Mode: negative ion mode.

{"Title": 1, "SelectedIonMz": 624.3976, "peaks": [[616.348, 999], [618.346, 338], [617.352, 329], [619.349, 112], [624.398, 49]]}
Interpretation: Ion formula C31H54N5O8-; adduct and structure open. A better scan would help confirm this. Much of the strong signal is not assigned to this ion.

{"Title": 2, "SelectedIonMz": 521.2081, "peaks": [[521.208, 999, "C32H29N2O5- precursor"], [172.077, 501, "C11H10NO-"], [320.130, 362, "C20H18NO3-"], [477.219, 332, "C31H29N2O3-"], [116.051, 260, "C8H6N-"]]}
Interpretation: C32H29N2O5-; most likely C32H30N2O5 as [M-H]-. No structure assigned. Estimated probability 0.82.

{"Title": 3, "SelectedIonMz": 798.4980, "peaks": [[798.499, 999, "C38H68N7O11- precursor"], [680.472, 150], [768.489, 116, "C37H66N7O10-"], [313.225, 112, "C15H29N4O3-"], [382.246, 88, "C18H32N5O4-"], [750.476, 61, "C37H64N7O9-"], [706.477, 56, "C37H64N5O8-"], [295.214, 54], [256.203, 48, "C13H26N3O2-"], [297.218, 41, "C16H29N2O3-"]]}
Interpretation: Ion formula probably C38H68N7O11-. Estimated probability 0.68.

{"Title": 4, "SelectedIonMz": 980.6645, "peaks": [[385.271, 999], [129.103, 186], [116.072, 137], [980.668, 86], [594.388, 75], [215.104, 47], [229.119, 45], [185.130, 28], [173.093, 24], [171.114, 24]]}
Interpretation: By mass alone: 129.103 C6H13N2O-, 116.072 C5H10NO2-.

{"Title": 5, "SelectedIonMz": 616.3483, "peaks": [[580.372, 999, "C29H50N5O7-"], [327.204, 196, "C15H27N4O4-"], [396.226, 190, "C18H30N5O5-"], [285.158, 163, "C12H21N4O4-"], [341.220, 134, "C16H29N4O4-"], [196.146, 130, "C10H18N3O-"], [210.161, 122, "C11H20N3O-"], [228.172, 109, "C11H22N3O2-"], [129.067, 109, "C5H9N2O2-"], [193.135, 93, "C11H17N2O-"]]}
Interpretation: C29H51ClN5O7-; most likely C29H51N5O7 as [M+Cl]-. No structure assigned. Estimated probability 0.76.

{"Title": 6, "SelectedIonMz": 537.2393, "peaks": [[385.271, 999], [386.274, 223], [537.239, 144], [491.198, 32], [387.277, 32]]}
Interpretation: Ion formula C33H33N2O5-; adduct and structure open. A better scan would help confirm this. Much of the strong signal is not assigned to this ion.

{"Title": 7, "SelectedIonMz": 551.2188, "peaks": [[551.219, 999, "C33H31N2O6- precursor"], [436.143, 33, "C27H20N2O4-•"], [437.151, 31, "C27H21N2O4-"], [339.077, 31, "C21H11N2O3-"]]}
Interpretation: Ion formula probably C33H31N2O6-. Estimated probability 0.60.

{"Title": 8, "SelectedIonMz": 616.3483, "peaks": [[580.372, 999, "C29H50N5O7-"], [88.040, 191, "C3H6NO2-"], [228.171, 86, "C11H22N3O2-"], [313.188, 86, "C14H25N4O4-"], [115.088, 80, "C5H11N2O-"], [327.203, 79, "C15H27N4O4-"], [455.325, 77], [196.146, 70, "C10H18N3O-"], [616.350, 70, "C29H51ClN5O7- precursor"], [154.099, 64, "C7H12N3O-"]]}
Interpretation: Ion formula probably C29H51ClN5O7-. Estimated probability 0.68.
